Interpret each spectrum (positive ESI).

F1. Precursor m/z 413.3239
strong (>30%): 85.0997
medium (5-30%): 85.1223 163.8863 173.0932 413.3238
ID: Best ion formula, uncertain: C22H46NaO5+. This ion alone may not settle the call. RT = 284 s.
Fragment ions: 413.3238 = C22H46NaO5+ (precursor); 85.0997 = C6H13+

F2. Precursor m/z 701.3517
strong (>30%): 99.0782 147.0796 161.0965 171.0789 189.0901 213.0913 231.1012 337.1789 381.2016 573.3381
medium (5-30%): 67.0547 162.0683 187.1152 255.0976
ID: Best ion formula, uncertain: C36H54NaO12+. This scan alone may not settle the call. RT = 287 s.
Fragment ions: 381.2016 = C22H30NaO4+; 337.1789 = C22H25O3+; 255.0976 = C14H16NaO3+; 231.1012 = C14H15O3+; 213.0913 = C14H13O2+; 189.0901 = C12H13O2+; 171.0789 = C12H11O+; 161.0965 = C11H13O+; 147.0796 = C10H11O+; 67.0547 = C5H7+

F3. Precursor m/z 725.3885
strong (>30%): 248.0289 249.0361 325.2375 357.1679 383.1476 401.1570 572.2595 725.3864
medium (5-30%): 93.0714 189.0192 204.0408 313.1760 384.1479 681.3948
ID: Precursor loses CO2 to 681.3948. RT = 291 s

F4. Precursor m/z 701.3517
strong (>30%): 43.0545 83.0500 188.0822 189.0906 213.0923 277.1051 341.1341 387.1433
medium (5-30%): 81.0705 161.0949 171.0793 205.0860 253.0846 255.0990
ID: Best ion formula, uncertain: C36H54NaO12+. This scan alone may not settle the call. RT = 291 s.
Fragment ions: 387.1433 = C21H23O7+; 341.1341 = C18H22NaO5+; 253.0846 = C16H13O3+; 205.0860 = C12H13O3+; 189.0906 = C12H13O2+; 188.0822 = C12H12O2+•; 171.0793 = C12H11O+; 161.0949 = C11H13O+; 83.0500 = C5H7O+; 81.0705 = C6H9+; 43.0545 = C3H7+

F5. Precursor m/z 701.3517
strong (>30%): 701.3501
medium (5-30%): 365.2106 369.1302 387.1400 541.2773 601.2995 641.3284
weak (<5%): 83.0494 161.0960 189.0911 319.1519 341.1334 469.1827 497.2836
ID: Likely formula C36H54O12 ([M+Na]+, ion C36H54NaO12+). RT = 294 s.
Possible structures for C36H54O12 [M+Na]+ (probability): 0.11 CC=C(C)C(=O)OC1C(C)=C2C(C1OC(=O)CCCCCCCCC)C(C)(OC(C)=O)CC(OC(=O)CCC)C1(O)C2OC(=O)C1(C)O (in silico); 0.09 CC=C(C)C(=O)OC1C(C)=C2C(C1OC(=O)CCCCCCC)C(C)(OC(=O)CCC)CC(OC(=O)CCC)C1(O)C2OC(=O)C1(C)O; 0.06 CC=C(C)C(=O)OC1C(C)=C2C(C1OC(=O)CCCCC(C)CC)C(C)(OC(C)=O)CC(OC(=O)C(C)CC)C1(O)C2OC(=O)C1(C)O; 0.74 something else
Fragment ions: 701.3501 = C36H54NaO12+ (precursor); 641.3284 = C34H50NaO10+ loss of C2H4O2; 497.2836 = C28H42NaO6+; 469.1827 = C24H30NaO8+; 365.2106 = C24H29O3+; 189.0911 = C12H13O2+; 161.0960 = C11H13O+; 83.0494 = C5H7O+

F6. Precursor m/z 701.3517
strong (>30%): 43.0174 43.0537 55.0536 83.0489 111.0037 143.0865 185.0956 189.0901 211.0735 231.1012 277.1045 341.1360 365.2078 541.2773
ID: Best ion formula, uncertain: C36H54NaO12+. This scan alone may not settle the call. RT = 294 s.
Fragment ions: 231.1012 = C14H15O3+; 189.0901 = C12H13O2+; 185.0956 = C13H13O+; 83.0489 = C5H7O+; 55.0536 = C4H7+; 43.0537 = C3H7+; 43.0174 = C2H3O+

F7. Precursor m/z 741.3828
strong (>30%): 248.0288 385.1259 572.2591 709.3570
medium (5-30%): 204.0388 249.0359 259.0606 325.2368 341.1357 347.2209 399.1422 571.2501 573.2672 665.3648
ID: Best ion formula, uncertain: C39H58NaO12+. RT = 298 s.
Fragment ions: 709.3570 = C38H54NaO11+ loss of CH4O; 347.2209 = C21H31O4+; 325.2368 = C19H33O4+; 259.0606 = C14H11O5+; 249.0359 = C10H10NaO6+; 248.0288 = C10H9NaO6+•; 204.0388 = C9H9NaO4+•

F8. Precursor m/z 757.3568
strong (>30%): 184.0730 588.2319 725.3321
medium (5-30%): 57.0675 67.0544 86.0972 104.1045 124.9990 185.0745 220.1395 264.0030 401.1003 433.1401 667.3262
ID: Precursor loses CH4O to 725.3321. By mass alone: 86.0972 C5H12N+, 67.0544 C5H7+. RT = 298 s

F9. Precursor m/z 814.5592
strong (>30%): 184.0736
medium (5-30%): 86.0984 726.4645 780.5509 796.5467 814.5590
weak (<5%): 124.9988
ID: Best ion formula, uncertain: C44H81NO10P+. Likely class: Glycerophospholipids. RT = 299 s.
Fragment ions: 814.5590 = C44H81NO10P+ (precursor); 796.5467 = C44H79NO9P+ loss of H2O; 726.4645 = C39H69NO9P+ loss of C5H12O; 184.0736 = C5H15NO4P+; 124.9988 = C2H6O4P+

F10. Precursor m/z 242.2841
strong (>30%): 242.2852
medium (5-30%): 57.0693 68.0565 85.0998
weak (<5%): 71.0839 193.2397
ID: Ion formula C16H36N+; adduct and structure open. Likely class: Organonitrogen compounds. This scan alone may not settle the call. RT = 302 s.
Fragment ions: 242.2852 = C16H36N+ (precursor); 85.0998 = C6H13+; 57.0693 = C4H9+

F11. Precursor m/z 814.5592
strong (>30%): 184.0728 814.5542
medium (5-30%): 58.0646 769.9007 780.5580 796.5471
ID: Best ion formula, uncertain: C44H81NO10P+. Likely class: Glycerophospholipids. RT = 304 s.
Fragment ions: 814.5542 = C44H81NO10P+ (precursor); 796.5471 = C44H79NO9P+ loss of H2O; 184.0728 = C5H15NO4P+; 58.0646 = C3H8N+

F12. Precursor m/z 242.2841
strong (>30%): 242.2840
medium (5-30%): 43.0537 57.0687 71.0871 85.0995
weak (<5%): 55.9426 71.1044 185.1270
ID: Ion formula C16H36N+; adduct and structure open. This scan alone may not settle the call. RT = 305 s

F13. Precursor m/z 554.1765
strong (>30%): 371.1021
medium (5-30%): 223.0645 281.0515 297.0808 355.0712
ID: Likely siloxane background ion. RT = 319 s

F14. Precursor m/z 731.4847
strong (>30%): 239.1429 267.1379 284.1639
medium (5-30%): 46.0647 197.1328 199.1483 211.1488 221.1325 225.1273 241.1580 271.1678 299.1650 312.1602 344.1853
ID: By mass alone: 46.0647 C2H8N+. RT = 323 s

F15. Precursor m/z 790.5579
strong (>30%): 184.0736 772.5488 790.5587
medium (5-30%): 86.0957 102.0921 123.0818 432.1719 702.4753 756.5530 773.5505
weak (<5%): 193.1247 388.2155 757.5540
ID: Best ion formula, uncertain: C42H81NO10P+. RT = 324 s.
Fragment ions: 790.5587 = C42H81NO10P+ (precursor); 772.5488 = C42H79NO9P+ loss of H2O; 184.0736 = C5H15NO4P+; 102.0921 = C5H12NO+; 86.0957 = C5H12N+

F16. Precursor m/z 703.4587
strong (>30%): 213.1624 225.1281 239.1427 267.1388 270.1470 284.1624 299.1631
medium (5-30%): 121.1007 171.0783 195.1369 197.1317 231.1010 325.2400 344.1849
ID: By mass alone: 121.1007 C9H13+. RT = 325 s

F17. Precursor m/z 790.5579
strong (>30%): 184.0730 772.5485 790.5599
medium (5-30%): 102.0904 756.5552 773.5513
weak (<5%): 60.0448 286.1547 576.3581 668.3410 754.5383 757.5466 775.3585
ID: Best ion formula, uncertain: C42H81NO10P+. RT = 326 s.
Fragment ions: 790.5599 = C42H81NO10P+ (precursor); 772.5485 = C42H79NO9P+ loss of H2O; 754.5383 = C42H77NO8P+ loss of 2 H2O; 286.1547 = C14H25NO3P+; 184.0730 = C5H15NO4P+; 102.0904 = C5H12NO+; 60.0448 = C2H6NO+

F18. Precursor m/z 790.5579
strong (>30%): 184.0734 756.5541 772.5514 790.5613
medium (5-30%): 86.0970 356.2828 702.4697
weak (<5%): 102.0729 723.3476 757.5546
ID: Best ion formula, uncertain: C42H81NO10P+. RT = 326 s.
Fragment ions: 790.5613 = C42H81NO10P+ (precursor); 772.5514 = C42H79NO9P+ loss of H2O; 702.4697 = C37H69NO9P+ loss of C5H12O; 184.0734 = C5H15NO4P+; 86.0970 = C5H12N+

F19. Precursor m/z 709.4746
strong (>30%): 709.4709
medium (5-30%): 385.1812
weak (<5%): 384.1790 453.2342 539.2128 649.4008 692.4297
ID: Best ion formula, uncertain: C38H71NaO8P+. This scan alone may not settle the call. RT = 327 s

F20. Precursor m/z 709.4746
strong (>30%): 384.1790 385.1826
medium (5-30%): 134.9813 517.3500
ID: Best ion formula, uncertain: C38H71NaO8P+. This scan alone may not settle the call. RT = 327 s

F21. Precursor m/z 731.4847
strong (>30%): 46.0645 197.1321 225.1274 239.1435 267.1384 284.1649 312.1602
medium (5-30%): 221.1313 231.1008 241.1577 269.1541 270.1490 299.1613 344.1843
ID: By mass alone: 46.0645 C2H8N+. RT = 329 s

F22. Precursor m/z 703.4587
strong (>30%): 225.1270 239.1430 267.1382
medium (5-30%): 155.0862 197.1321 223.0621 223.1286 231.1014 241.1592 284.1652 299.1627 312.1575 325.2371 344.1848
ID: By mass alone: 155.0862 C12H11+. RT = 330 s

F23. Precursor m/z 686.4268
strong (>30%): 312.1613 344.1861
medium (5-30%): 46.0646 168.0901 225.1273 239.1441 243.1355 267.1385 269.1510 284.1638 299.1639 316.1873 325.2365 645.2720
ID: By mass alone: 46.0646 C2H8N+. RT = 332 s

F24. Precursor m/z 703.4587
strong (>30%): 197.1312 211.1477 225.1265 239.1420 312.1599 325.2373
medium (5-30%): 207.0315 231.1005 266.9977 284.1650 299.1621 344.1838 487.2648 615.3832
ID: No annotation. RT = 332 s

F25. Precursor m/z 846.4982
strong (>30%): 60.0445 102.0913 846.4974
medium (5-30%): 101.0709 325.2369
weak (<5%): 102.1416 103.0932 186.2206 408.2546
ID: By mass alone: 101.0709 C4H9N2O+, 60.0445 C2H6NO+. RT = 334 s

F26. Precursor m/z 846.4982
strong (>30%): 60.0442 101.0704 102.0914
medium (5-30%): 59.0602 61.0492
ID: By mass alone: 101.0704 C4H9N2O+, 60.0442 C2H6NO+, 59.0602 C2H7N2+. RT = 334 s

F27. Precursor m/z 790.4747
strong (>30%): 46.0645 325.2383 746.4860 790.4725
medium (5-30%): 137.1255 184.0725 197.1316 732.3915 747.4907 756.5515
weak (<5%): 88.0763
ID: Precursor loses CO2 to 746.4860. By mass alone: 46.0645 C2H8N+. RT = 335 s

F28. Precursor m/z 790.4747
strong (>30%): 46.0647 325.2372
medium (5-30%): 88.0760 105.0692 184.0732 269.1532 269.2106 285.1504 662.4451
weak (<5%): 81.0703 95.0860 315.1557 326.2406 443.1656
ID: By mass alone: 105.0692 C8H9+, 88.0760 C4H10NO+, 46.0647 C2H8N+. RT = 335 s

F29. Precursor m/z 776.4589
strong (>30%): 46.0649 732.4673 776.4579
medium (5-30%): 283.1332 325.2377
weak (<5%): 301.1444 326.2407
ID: Precursor loses CO2 to 732.4673. By mass alone: 46.0649 C2H8N+. RT = 337 s

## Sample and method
Organism or sample type: Thapsia garganica
Preparation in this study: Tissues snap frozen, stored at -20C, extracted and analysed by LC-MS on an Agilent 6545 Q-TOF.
Data set: Thapsia Chemical Defense
